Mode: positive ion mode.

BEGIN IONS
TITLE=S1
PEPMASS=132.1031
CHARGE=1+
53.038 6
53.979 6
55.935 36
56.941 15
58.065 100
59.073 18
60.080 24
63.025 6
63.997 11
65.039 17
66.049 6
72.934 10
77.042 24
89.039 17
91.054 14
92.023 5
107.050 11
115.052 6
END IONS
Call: Small ions: 58.065 C3H8N+. tR 72 s.

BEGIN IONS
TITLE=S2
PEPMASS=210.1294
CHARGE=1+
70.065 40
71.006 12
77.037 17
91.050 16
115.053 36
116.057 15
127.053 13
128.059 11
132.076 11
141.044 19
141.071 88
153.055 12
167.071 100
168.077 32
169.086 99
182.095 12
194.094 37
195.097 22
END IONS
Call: Small ions: 70.065 C4H8N+. Possible markers: 70.065 (proline immonium). tR 56 s.

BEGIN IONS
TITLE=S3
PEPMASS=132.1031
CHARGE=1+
51.025 8
53.013 5
53.938 4
54.938 3
55.936 23
56.942 10
58.066 100 C3H8N+ (loss of C3H6O2)
60.084 3
65.040 8 C5H5+ (loss of CH9NO2)
72.937 10
77.038 23
79.040 3
79.053 3
91.055 4
104.047 3
106.054 6
118.063 3
130.064 5
END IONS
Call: Ion C6H14NO2+, likely [M+H]+ of C6H13NO2; structure open. Confidence 0.78. tR 57 s.

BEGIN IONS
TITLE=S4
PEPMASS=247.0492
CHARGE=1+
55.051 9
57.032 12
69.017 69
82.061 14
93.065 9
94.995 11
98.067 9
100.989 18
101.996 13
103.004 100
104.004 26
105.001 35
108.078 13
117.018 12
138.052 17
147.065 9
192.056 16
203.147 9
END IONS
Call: Small ions: 57.032 C3H5O+. tR 57 s.

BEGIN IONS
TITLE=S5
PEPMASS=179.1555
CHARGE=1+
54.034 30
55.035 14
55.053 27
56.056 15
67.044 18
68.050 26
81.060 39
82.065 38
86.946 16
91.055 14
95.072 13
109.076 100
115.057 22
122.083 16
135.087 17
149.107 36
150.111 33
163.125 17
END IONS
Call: Small ions: 109.076 C6H9N2+, 91.055 C7H7+, 68.050 C4H6N+, 54.034 C3H4N+. tR 67 s.

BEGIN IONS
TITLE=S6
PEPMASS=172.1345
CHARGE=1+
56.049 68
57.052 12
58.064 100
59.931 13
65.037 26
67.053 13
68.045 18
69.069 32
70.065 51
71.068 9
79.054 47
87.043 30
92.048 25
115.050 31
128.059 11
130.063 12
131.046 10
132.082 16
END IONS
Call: Small ions: 70.065 C4H8N+, 56.049 C3H6N+. Possible markers: 70.065 (proline immonium). tR 74 s.

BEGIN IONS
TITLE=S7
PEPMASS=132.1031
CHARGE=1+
53.936 3
55.016 3
55.933 23
56.943 3
58.064 100 C3H8N+ (loss of C3H6O2)
63.996 10
65.036 6
69.933 3
70.064 5 C4H8N+ (loss of C2H6O2)
72.935 7
74.916 3
76.014 3
77.037 15
79.019 3
87.909 5
92.044 3
105.064 4
115.050 4
END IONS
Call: Ion C6H14NO2+, likely [M+H]+ of C6H13NO2; structure open. Confidence 0.79. tR 62 s.

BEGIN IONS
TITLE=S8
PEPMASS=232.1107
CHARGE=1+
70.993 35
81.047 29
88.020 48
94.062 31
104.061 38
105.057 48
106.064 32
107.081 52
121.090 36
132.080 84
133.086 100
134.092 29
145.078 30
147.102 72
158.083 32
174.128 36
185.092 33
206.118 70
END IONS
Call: Tentative composition C15H15NNa+. Another ion of the same compound would help confirm this. Some main peaks are unassigned, so the spectrum may be mixed. tR 55 s.

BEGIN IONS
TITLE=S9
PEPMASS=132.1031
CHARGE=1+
51.023 6 C4H3+ (loss of C2H11NO2)
53.013 5
53.041 5
54.035 3
55.018 4 C3H3O+ (loss of C3H11NO)
55.935 14
56.942 11
58.066 100 C3H8N+ (loss of C3H6O2)
59.073 17
65.040 15 C5H5+ (loss of CH9NO2)
68.013 4
72.939 8
74.032 3
75.027 7
77.039 11
89.039 4
90.049 4
91.053 14
END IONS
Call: Ion C6H14NO2+, likely [M+H]+ of C6H13NO2; structure open. Confidence 0.78. tR 71 s.

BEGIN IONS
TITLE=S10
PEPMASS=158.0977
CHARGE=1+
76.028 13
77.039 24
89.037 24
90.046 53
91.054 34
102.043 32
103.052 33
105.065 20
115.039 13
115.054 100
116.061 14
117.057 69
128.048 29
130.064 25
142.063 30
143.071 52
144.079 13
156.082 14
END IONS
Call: Small ions: 156.082 C11H10N+, 77.039 C6H5+. tR 56 s.

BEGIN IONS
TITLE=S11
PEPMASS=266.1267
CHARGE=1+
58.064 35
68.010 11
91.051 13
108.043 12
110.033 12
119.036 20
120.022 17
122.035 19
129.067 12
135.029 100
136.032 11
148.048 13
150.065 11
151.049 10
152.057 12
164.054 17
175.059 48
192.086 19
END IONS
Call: Small ions: 110.033 C4H4N3O+, 58.064 C3H8N+. tR 66 s.

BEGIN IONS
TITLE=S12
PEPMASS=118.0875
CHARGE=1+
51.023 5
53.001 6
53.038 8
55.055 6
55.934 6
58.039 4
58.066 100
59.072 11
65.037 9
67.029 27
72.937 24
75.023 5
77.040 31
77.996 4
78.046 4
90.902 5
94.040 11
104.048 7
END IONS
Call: Mass differences fit C2H4O2 to 58.066. Small ions: 58.066 C3H8N+, 55.055 C4H7+. tR 60 s.

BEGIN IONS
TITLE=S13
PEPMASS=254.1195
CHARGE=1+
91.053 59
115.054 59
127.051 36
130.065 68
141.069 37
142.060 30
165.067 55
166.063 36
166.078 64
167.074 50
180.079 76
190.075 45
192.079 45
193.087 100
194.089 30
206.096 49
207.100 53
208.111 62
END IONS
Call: Small ions: 115.054 C9H7+. tR 56 s.

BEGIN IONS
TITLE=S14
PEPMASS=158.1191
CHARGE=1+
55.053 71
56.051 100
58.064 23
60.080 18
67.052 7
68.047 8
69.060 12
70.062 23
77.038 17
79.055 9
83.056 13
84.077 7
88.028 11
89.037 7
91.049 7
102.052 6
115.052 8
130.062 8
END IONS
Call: Small ions: 56.051 C3H6N+. tR 78 s.

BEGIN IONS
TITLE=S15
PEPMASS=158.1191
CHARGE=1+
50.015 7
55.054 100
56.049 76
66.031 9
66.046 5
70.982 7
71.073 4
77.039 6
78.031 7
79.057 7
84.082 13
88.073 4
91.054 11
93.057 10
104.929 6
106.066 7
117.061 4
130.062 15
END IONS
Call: Small ions: 84.082 C5H10N+, 56.049 C3H6N+, 55.054 C4H7+. tR 63 s.

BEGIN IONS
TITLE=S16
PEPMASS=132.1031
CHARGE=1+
51.023 3
55.935 10
56.943 11
58.066 100 C3H8N+ (loss of C3H6O2)
59.071 6
63.023 3
65.040 4
70.069 3
70.940 3
72.938 6
77.040 15
78.042 2
81.034 2
89.039 2
91.056 3
93.073 2
117.055 2
119.058 5
END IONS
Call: Ion C6H14NO2+, likely [M+H]+ of C6H13NO2; structure open. Confidence 0.80. tR 69 s.

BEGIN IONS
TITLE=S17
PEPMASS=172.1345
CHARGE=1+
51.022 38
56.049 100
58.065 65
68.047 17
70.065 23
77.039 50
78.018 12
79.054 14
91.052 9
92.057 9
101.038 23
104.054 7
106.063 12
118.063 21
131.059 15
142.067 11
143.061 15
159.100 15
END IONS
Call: Small ions: 70.065 C4H8N+, 58.065 C3H8N+, 56.049 C3H6N+. Possible markers: 70.065 (proline immonium). tR 74 s.

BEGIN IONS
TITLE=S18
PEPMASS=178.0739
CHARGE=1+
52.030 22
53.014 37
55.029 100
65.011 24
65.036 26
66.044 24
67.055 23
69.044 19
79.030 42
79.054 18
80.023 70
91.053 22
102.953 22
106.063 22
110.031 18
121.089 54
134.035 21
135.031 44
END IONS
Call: Small ions: 69.044 C3H5N2+, 67.055 C5H7+, 55.029 C2H3N2+, 53.014 C2HN2+. tR 51 s.

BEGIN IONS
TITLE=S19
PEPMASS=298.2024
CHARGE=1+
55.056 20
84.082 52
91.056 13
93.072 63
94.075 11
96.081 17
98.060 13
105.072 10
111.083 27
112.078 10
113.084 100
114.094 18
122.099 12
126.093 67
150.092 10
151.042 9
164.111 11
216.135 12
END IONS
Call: Small ions: 126.093 C7H12NO+, 96.081 C6H10N+, 84.082 C5H10N+. Possible markers: 84.082 (lysine or pipecolate immonium). tR 79 s.

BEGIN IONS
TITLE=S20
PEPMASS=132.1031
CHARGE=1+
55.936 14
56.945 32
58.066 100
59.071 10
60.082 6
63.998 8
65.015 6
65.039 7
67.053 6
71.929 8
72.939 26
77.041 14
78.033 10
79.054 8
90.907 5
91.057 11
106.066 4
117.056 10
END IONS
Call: Ion C6H14NO2+, likely [M+H]+ of C6H13NO2; structure open. Some main peaks are unassigned, so the spectrum may be mixed. tR 69 s.

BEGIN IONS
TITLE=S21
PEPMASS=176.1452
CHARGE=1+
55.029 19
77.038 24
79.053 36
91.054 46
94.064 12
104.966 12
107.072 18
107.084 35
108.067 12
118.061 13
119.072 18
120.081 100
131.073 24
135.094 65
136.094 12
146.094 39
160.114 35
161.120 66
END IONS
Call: Small ions: 120.081 C8H10N+. Possible markers: 120.081 (phenylalanine immonium). tR 54 s.

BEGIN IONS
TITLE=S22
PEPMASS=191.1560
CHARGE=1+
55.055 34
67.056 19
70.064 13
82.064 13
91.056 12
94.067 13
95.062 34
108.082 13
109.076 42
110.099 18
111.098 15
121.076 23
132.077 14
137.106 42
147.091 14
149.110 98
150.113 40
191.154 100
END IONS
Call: Mass differences fit C3H6 to 149.110. Small ions: 109.076 C6H9N2+, 67.056 C5H7+, 55.055 C4H7+. tR 58 s.

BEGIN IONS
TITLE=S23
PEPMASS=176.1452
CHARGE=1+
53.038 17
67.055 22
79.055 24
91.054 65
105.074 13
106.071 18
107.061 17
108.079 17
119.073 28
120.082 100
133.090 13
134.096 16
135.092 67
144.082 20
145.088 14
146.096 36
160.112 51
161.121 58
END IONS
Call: Mass differences fit C4H8 to 120.082. Small ions: 79.055 C6H7+, 67.055 C5H7+. tR 52 s.

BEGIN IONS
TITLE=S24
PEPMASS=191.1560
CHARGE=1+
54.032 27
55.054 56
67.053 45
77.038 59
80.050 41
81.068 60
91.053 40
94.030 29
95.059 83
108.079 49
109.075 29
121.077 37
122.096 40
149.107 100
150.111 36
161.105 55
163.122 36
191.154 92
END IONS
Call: Small ions: 80.050 C5H6N+, 55.054 C4H7+. tR 63 s.

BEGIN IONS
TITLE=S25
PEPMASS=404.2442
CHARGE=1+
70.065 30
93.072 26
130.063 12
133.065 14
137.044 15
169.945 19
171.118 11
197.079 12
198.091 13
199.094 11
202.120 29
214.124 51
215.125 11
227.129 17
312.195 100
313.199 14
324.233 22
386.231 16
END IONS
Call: Small ions: 70.065 C4H8N+. Possible markers: 70.065 (proline immonium). tR 73 s.

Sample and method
Source given for the study: Marine sponges, algae and tunicates
Study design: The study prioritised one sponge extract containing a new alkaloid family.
Run details: material: marine sponge n-BuOH extract; extract: n-BuOH partition of EtOH extract; method: UPLC-QTOF MS/MS, Agilent 6545
Title: Marine Specimens Lab
MassIVE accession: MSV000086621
